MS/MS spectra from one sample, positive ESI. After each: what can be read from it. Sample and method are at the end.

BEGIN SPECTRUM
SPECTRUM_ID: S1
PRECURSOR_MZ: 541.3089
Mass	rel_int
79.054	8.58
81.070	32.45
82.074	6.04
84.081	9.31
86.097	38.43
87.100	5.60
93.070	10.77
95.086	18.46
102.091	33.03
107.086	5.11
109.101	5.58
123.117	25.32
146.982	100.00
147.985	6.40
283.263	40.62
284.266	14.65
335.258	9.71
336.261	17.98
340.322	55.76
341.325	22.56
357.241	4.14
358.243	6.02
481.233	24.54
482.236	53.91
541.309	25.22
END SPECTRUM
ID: Tentatively the lipid LPC 18:3 (C26H48NO7P, [M+Na]+). The selected precursor is its M+1 isotope peak. Estimated probability 0.66. Retention 684 s.

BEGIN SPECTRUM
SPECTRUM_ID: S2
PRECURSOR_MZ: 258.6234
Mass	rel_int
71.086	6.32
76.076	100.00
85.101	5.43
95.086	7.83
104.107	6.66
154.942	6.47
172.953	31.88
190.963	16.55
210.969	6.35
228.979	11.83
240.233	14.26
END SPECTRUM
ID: Unassigned. Retention 716 s.

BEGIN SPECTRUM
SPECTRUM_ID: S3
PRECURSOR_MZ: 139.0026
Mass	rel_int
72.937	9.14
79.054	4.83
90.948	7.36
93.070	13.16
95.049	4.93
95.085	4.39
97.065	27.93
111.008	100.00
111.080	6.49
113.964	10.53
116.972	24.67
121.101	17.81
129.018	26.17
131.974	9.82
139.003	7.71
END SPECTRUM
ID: Ion formula C6H3O4+; adduct and structure open. Retention 727 s.

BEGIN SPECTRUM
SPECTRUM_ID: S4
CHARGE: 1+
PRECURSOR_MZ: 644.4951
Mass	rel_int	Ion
71.086	19.14	C5H11+
73.065	7.28	C4H9O+
85.101	15.21	C6H13+
87.044	8.86	C4H7O2+
89.060	100.00	C4H9O2+
97.101	4.16	C7H13+
107.070	4.29	C4H11O3+
117.091	8.62	C6H13O2+
133.086	52.54	C6H13O3+
177.112	17.72	C8H17O4+
257.248	7.46	C16H33O2+
301.273	4.33	C18H37O3+
447.346	8.30
627.472	4.82
END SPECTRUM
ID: [M+NH4]+ of C32H66O11; a weak lead is CCCCCCCCCCCCOCCOCCOCCOCCOCCOCCOCCOCCOCCOCCO or something close to it. Class: Organooxygen compounds. Estimated probability 0.52. Retention 796 s.
Structure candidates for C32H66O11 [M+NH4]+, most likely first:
CCCCCCCCCCCCOCCOCCOCCOCCOCCOCCOCCOCCOCCOCCO 52%
not listed 48%

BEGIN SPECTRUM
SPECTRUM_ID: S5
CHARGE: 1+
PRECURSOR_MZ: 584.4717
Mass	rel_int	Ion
71.086	23.88	C5H11+
73.065	6.63	C4H9O+
83.086	4.42	C6H11+
85.101	18.41	C6H13+
87.044	6.13	C4H7O2+
89.060	100.00	C4H9O2+
97.101	4.07	C7H13+
107.070	4.25	C4H11O3+
117.091	5.42	C6H13O2+
133.086	50.68	C6H13O3+
177.112	19.19	C8H17O4+
221.139	4.08	C10H21O5+
285.279	4.45	C18H37O2+
371.229	5.73	C16H35O9+
447.347	8.60
567.446	7.96	C30H63O9+ loss of NH3
END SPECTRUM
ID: [M+NH4]+ of C30H62O9; a weak lead is CCCCCCCCCCCCCCOCCOCCOCCOCCOCCOCCOCCOCCO or something close to it. Class: Organooxygen compounds. Estimated probability 0.56. Retention 853 s.
Structure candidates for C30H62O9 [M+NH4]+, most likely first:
CCCCCCCCCCCCCCOCCOCCOCCOCCOCCOCCOCCOCCO 56%
not listed 44%

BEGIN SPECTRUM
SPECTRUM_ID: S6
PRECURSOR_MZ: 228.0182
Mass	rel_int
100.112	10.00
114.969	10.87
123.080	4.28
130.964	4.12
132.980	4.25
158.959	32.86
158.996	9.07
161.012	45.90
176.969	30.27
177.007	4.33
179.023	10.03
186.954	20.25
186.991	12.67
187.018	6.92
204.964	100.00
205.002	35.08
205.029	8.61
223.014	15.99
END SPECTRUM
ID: Reads as calcium adduct ion (CaC7H10NO5+). Estimated probability 0.65. Retention 944 s.

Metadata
Sample origin: Solanum lycopersicum
MS platform: Q Exactive
Material: Placenta
Method: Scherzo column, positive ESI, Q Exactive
Extract: methanol-water (1:1)
Project: Tomato Endophyte Positive Mode
